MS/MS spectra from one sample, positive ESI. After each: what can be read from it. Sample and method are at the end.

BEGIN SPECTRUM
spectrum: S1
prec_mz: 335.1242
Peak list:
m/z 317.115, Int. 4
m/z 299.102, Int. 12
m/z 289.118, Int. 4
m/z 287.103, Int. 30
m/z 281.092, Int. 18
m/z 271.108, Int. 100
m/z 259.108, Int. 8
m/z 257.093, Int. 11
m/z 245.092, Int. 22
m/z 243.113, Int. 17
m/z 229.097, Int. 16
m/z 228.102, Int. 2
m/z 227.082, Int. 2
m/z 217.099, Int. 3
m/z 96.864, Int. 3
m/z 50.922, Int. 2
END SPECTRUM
Neutral losses: 3 H2O to 281.092, CH2O2 + H2O to 271.108. C16H19N2O6+; most likely C16H18N2O6 as [M+H]+. No structure assigned. Energy setting: 30.

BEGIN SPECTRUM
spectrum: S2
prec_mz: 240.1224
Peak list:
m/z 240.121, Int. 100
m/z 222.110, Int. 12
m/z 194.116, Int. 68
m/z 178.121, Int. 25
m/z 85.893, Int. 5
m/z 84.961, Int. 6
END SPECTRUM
Tentative composition C10H19NNaO4+. This ion alone may not settle the call. (p = 0.82). Energy setting: 30.

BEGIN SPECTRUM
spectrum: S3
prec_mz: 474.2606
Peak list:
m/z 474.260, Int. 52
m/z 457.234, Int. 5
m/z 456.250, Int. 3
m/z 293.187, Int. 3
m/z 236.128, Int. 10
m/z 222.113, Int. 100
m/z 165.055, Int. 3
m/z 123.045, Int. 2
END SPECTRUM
Composition C25H36N3O6+; not identified further. Energy setting: 30.

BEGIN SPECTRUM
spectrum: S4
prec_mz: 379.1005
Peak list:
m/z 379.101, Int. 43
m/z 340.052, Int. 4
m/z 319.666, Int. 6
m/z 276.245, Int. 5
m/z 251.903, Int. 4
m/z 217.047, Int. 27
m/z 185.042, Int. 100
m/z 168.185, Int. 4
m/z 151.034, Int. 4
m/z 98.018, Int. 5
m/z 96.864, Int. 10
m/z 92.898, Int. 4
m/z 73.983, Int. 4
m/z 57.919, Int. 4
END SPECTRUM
Neutral losses: C6H10O5 to 217.047. Tentatively COc1cc(C=CC(=O)O)ccc1OC1OC(CO)C(O)C(O)C1O or a related isomer (C16H20O9, [M+Na]+). This ion alone may not settle the call. (p = 0.55). Energy setting: 30.

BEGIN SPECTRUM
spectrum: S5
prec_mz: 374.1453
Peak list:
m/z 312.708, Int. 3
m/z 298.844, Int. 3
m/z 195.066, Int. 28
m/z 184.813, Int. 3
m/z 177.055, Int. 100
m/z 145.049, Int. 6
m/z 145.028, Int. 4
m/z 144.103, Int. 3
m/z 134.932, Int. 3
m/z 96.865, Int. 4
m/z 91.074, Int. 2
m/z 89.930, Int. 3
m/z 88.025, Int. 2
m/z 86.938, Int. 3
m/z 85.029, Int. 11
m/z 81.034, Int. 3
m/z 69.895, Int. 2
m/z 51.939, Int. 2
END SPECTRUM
Fragments: 195.066 C10H11O4+, 177.055 C10H9O3+, 145.049 C6H9O4+, 85.029 C4H5O2+. Tentatively COc1cc(C=CC(=O)O)ccc1OC1OC(CO)C(O)C(O)C1O or a related isomer (C16H20O9, [M+NH4]+). (p = 0.58). Energy setting: 30.
Possible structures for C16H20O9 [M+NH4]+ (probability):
- COc1cc(C=CC(=O)O)ccc1OC1OC(CO)C(O)C(O)C1O (0.58)
- Feruloyl Hexoside, COc1cc(C=CC(=O)OC2OC(CO)C(O)C(O)C2O)ccc1O (0.12)
- something else (0.30)

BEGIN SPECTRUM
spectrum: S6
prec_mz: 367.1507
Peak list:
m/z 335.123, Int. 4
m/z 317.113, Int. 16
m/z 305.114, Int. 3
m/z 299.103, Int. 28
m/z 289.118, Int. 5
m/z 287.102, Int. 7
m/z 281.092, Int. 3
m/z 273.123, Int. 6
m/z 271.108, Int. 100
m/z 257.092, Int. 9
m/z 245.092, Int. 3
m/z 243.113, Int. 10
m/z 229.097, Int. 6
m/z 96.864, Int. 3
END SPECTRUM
C17H23N2O7+; most likely C17H22N2O7 as [M+H]+. No structure assigned. Energy setting: 30.

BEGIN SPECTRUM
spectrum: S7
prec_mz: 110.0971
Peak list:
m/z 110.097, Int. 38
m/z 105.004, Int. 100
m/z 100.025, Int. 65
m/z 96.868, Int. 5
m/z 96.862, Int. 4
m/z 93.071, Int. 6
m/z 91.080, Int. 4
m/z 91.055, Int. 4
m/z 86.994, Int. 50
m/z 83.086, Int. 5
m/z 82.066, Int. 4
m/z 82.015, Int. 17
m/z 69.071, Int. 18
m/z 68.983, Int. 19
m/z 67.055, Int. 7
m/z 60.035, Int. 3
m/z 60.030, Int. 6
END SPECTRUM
Tentative composition C7H12N+. This ion alone may not settle the call. Some main peaks are unassigned, so the spectrum may be mixed. Energy setting: 30.

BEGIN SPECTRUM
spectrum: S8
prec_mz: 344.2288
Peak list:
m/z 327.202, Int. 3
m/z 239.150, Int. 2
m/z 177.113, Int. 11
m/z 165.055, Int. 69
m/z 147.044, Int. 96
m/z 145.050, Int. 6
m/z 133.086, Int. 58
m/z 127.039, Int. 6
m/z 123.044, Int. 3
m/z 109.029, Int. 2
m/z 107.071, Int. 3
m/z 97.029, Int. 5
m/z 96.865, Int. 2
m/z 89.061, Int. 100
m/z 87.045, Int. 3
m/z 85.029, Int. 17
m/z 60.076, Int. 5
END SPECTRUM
Main product ions: 177.113 C8H17O4+, 165.055 C9H9O3+, 147.044 C9H7O2+, 133.086 C6H13O3+, 89.061 C4H9O2+, 85.029 C4H5O2+. [M+NH4]+ of C14H30O8, probably heptaethylene glycol, OCCOCCOCCOCCOCCOCCOCCO. (p = 0.83). Energy setting: 30.
Possible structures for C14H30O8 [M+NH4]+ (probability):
- heptaethylene glycol, OCCOCCOCCOCCOCCOCCOCCO (0.83)
- something else (0.17)

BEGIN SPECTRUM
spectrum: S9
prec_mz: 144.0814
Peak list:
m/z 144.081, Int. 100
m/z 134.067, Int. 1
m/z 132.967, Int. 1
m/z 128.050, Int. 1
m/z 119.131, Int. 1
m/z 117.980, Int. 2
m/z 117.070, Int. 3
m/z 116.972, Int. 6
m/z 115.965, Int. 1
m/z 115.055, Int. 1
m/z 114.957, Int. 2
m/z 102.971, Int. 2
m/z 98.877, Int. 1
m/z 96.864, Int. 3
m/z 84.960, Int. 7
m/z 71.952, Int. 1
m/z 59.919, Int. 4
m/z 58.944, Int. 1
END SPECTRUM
Neutral losses: HCN to 117.070. Fragments: 128.050 C9H6N+, 117.070 C9H9+, 115.055 C9H7+. Tentative composition C10H10N+. Energy setting: 30.

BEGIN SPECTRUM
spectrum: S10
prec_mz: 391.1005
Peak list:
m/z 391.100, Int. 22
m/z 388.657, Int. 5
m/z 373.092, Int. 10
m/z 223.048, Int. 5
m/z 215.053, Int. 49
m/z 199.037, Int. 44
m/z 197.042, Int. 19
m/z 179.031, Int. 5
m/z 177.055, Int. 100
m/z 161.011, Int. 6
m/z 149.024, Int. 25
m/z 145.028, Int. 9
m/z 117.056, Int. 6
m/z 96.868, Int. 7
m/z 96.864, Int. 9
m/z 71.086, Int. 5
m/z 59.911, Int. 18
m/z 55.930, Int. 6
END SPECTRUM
[M+Na]+ of C17H20O9; best candidate, uncertain: 3-O-Feruloylquinic acid, COc1cc(C=CC(=O)OC2CC(O)(C(=O)O)CC(O)C2O)ccc1O. (p = 0.67). Energy setting: 30.
Possible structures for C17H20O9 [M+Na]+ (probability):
- 3-O-Feruloylquinic acid, COc1cc(C=CC(=O)OC2CC(O)(C(=O)O)CC(O)C2O)ccc1O (0.67)
- 4-Feruloylquinic acid, COc1cc(C=CC(=O)OC2C(O)CC(O)(C(=O)O)CC2O)ccc1O (0.12)
- COc1ccc(C=CC(=O)OC2C(O)CC(O)(C(=O)O)CC2O)cc1O (0.03)
- something else (0.18)

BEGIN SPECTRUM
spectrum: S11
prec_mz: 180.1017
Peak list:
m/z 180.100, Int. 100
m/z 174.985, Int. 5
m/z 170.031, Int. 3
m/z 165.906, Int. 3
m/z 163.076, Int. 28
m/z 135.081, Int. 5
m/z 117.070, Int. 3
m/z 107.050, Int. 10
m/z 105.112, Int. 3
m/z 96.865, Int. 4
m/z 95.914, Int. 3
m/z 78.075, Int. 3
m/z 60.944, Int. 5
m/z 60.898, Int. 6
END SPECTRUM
Neutral losses: NH3 to 163.076, CH3NO to 135.081. Fragments with one fitting formula: 135.081 C9H11O+, 117.070 C9H9+, 107.050 C7H7O+. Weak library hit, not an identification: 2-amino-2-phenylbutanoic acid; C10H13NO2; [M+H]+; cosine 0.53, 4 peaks. Energy setting: 30.

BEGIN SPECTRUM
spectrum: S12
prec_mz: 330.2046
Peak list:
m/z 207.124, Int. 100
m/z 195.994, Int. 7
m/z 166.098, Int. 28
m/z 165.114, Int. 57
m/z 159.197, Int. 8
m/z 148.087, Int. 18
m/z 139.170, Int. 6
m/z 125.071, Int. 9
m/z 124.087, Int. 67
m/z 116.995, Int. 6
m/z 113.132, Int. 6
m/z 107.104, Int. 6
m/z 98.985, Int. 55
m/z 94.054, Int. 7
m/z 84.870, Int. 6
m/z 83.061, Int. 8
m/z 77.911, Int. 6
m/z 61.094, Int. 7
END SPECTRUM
Fragments with one fitting formula: 166.098 C8H12N3O+, 124.087 C6H10N3+, 83.061 C4H7N2+. Energy setting: 30.

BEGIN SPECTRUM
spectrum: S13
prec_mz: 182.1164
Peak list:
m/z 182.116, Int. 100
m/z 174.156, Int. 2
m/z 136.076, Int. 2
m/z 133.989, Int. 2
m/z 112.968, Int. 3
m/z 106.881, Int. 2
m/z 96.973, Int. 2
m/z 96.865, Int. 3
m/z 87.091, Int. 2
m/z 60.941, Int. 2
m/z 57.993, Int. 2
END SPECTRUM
Neutral losses: C2H6O to 136.076. Tentative composition C8H17NNaO2+. This ion alone may not settle the call. Energy setting: 30.

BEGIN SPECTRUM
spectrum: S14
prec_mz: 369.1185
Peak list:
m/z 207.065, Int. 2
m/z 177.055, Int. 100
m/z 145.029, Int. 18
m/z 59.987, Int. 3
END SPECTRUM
Main product ions: 177.055 C10H9O3+, 145.029 C9H5O2+. [M+H]+ of C17H20O9; probably 3-O-Feruloylquinic acid, COc1cc(C=CC(=O)OC2CC(O)(C(=O)O)CC(O)C2O)ccc1O or a near isomer. (p = 0.83). Energy setting: 30.
Possible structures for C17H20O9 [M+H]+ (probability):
- 3-O-Feruloylquinic acid, COc1cc(C=CC(=O)OC2CC(O)(C(=O)O)CC(O)C2O)ccc1O (0.48)
- COc1cc(C=CC(=O)C2(O)CC(O)(C(=O)O)CC(O)C2O)ccc1O (0.07)
- 4-Feruloylquinic acid, COc1cc(C=CC(=O)OC2C(O)CC(O)(C(=O)O)CC2O)ccc1O (0.06)
- COc1ccc(C=CC(=O)OC2CC(O)(C(=O)O)CC(O)C2O)cc1O (0.04)
- COc1cc(C=CC(=O)OC2CC(O)(OC=O)CC(O)C2O)ccc1O (0.04)
- something else (0.31)

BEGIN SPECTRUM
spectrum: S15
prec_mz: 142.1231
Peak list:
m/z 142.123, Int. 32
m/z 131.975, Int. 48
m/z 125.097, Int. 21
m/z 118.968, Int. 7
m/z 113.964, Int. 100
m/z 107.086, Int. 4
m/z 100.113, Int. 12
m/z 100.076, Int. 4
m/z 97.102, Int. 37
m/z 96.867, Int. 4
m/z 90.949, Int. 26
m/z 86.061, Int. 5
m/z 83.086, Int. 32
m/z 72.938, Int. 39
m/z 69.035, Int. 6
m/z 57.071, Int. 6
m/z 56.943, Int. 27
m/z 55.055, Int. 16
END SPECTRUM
Neutral losses: NH3 to 125.097, C2H2O to 100.113, CH3NO to 97.102. Tentative composition C8H16NO+. Some main peaks are unassigned, so the spectrum may be mixed. Energy setting: 30.

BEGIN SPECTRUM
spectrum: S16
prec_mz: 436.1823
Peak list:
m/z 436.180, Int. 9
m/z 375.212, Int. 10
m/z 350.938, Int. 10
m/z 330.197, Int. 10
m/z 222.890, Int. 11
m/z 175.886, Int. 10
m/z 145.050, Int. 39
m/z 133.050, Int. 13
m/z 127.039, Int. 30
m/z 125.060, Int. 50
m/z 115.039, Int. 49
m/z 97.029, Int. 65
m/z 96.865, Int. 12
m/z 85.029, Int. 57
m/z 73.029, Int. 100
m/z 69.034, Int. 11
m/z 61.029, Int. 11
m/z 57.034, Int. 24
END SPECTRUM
Tentatively guaiacol-GX, COc1ccccc1OC1OC(COC2OCC(O)C(O)C2O)C(O)C(O)C1O or a related isomer (C18H26O11, [M+NH4]+). Class: Organooxygen compounds. (p = 0.52). Energy setting: 30.
Possible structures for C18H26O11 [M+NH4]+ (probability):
- guaiacol-GX, COc1ccccc1OC1OC(COC2OCC(O)C(O)C2O)C(O)C(O)C1O (0.26)
- something else (0.74)

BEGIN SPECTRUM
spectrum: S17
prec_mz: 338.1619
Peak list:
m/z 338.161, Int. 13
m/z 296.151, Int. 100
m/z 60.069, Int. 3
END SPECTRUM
Neutral losses: C2H2O to 296.151. Tentative composition C18H20N5O2+. (p = 0.60). Energy setting: 30.

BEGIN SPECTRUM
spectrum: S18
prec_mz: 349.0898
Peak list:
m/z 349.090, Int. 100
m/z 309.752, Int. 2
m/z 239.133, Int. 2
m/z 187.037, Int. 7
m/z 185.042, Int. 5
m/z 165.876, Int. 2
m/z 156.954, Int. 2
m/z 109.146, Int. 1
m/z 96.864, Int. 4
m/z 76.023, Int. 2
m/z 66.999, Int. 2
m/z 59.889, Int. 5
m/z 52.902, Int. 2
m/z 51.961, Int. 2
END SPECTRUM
Neutral losses: C6H10O5 to 187.037. Tentative composition C15H18NaO8+. A better scan would help confirm this. Energy setting: 30.

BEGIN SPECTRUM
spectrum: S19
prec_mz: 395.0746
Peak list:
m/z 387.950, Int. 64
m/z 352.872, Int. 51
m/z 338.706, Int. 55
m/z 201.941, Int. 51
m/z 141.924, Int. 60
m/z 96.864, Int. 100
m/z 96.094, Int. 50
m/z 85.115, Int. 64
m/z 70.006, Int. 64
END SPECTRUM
Composition C16H20KO9+; not identified further. This ion alone may not settle the call. Some main peaks are unassigned, so the spectrum may be mixed. Energy setting: 30.

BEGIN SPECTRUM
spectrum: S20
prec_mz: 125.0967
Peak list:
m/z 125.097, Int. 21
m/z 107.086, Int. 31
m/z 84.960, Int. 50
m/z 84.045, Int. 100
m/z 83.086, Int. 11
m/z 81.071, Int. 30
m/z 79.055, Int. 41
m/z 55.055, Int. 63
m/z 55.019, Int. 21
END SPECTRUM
Neutral losses: H2O to 107.086, C2H2O to 83.086, C2H6O to 79.055. Composition C8H13O+; not identified further. Possibly formed in the source. (p = 0.96). Energy setting: 30.

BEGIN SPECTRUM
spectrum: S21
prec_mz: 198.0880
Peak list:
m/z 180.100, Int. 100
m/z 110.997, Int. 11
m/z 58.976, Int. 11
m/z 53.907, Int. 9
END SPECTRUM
Tentative composition C8H12N3O3+. Energy setting: 30.

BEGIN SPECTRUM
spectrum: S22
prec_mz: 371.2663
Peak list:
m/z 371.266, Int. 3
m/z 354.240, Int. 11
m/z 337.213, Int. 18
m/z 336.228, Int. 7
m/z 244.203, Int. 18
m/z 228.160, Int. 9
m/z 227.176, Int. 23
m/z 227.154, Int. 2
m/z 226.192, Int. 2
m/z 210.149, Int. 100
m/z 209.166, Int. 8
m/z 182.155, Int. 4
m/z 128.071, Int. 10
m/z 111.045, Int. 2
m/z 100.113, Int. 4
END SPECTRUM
Neutral losses: NH3 to 354.240. [M+H]+ of C18H34N4O4, probably N'-[6-[(6-amino-6-oxohexanoyl)amino]hexyl]hexanediamide, NC(=O)CCCCC(=O)NCCCCCCNC(=O)CCCCC(N)=O. (p = 0.76). Energy setting: 30.
Possible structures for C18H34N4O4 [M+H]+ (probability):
- N'-[6-[(6-amino-6-oxohexanoyl)amino]hexyl]hexanediamide, NC(=O)CCCCC(=O)NCCCCCCNC(=O)CCCCC(N)=O (0.76)
- something else (0.24)

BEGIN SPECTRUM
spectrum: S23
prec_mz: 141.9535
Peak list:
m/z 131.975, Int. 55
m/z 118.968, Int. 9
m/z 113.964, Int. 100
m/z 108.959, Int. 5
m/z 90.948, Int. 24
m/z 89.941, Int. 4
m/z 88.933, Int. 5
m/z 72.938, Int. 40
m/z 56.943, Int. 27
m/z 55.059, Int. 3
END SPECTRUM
Likely inorganic or metal-containing ion. (p = 0.65). Energy setting: 30.

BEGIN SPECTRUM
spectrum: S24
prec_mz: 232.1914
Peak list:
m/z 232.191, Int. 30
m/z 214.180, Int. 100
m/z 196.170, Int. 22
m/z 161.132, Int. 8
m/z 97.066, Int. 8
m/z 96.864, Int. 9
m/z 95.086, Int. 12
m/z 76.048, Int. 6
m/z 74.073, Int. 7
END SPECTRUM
Neutral losses: H2O to 214.180, 2 H2O to 196.170. Fragment formulas: 196.170 C12H22NO+, 97.066 C6H9O+, 95.086 C7H11+. C12H26NO3+; most likely C12H25NO3 as [M+H]+. No structure assigned. Energy setting: 30.

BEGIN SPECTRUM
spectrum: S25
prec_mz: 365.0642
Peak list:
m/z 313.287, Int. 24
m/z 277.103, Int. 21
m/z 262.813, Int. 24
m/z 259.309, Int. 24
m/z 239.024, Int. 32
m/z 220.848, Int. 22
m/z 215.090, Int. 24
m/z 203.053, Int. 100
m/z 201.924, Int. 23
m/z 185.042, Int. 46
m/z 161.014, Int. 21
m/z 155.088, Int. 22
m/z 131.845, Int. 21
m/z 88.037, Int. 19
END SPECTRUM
Composition C15H18KO8+; not identified further. This ion alone may not settle the call. Energy setting: 30.
